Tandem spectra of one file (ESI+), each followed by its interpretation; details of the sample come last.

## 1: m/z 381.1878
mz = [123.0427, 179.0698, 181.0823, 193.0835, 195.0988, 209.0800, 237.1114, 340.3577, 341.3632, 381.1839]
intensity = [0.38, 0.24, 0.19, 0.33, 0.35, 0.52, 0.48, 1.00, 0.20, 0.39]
ann = ["", "", "", "C9H14NaO3+", "C9H16NaO3+", "C9H14NaO4+", "", "", "", ""]
Interpretation: Likely formula C18H30O7 ([M+Na]+, ion C18H30NaO7+). Retention time: 581 s.

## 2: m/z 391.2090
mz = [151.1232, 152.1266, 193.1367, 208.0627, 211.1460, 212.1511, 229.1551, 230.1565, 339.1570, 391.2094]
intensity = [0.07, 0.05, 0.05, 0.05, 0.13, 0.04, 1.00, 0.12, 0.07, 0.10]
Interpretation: Losses from the precursor: C6H10O5 to 229.1551, C6H12O6 to 211.1460. Retention time: 30 s.

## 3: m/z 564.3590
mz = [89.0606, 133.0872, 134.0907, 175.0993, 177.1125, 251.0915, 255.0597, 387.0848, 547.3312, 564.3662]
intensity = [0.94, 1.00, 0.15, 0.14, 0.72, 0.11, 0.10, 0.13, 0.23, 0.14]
ann = ["C4H9O2+ (*CCOCCO)", "C6H13O3+ (*CCOCCOCCO)", "", "", "C8H17O4+ (*CCOCCOCCOCCO)", "C13H15O5+", "", "", "C24H51O13+", "C24H54NO13+ (precursor)"]
Interpretation: Likely dodecaethylene glycol, OCCOCCOCCOCCOCCOCCOCCOCCOCCOCCOCCOCCO (C24H50O13, [M+NH4]+). Class: Organooxygen compounds. Retention time: 203 s.
Ranked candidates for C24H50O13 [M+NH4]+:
- dodecaethylene glycol, OCCOCCOCCOCCOCCOCCOCCOCCOCCOCCOCCOCCO: 0.89
- something else: 0.11

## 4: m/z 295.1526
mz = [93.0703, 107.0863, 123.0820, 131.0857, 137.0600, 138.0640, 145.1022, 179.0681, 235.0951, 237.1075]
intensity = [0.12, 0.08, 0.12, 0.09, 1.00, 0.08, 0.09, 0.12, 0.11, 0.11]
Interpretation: By mass alone: 145.1022 C11H13+, 123.0820 C8H11O+, 107.0863 C8H11+, 93.0703 C7H9+. Formula candidates: C14H22F3O3+ 0.13. Retention time: 358 s.

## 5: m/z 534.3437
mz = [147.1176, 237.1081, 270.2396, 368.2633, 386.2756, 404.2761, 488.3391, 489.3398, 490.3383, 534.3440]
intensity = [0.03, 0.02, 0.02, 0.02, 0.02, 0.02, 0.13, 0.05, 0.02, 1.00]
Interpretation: Losses from the precursor: CH2O2 to 488.3391. By mass alone: 147.1176 C11H15+. Retention time: 283 s.

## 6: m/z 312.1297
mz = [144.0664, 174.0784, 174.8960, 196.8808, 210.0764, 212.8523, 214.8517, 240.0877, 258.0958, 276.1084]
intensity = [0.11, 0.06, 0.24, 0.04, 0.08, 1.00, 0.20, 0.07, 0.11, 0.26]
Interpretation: Best ion formula, uncertain: C11H22NO9+. Much of the strong signal is not assigned to this ion. Retention time: 13 s.

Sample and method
Species: Ceratotherium simum simum
MS platform: maXis
Study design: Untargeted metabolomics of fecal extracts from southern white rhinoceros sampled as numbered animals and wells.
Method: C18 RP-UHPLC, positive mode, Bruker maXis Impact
Extract: methanol
Material: feces
Dataset: SD Zoo - TheWilds - Maxis
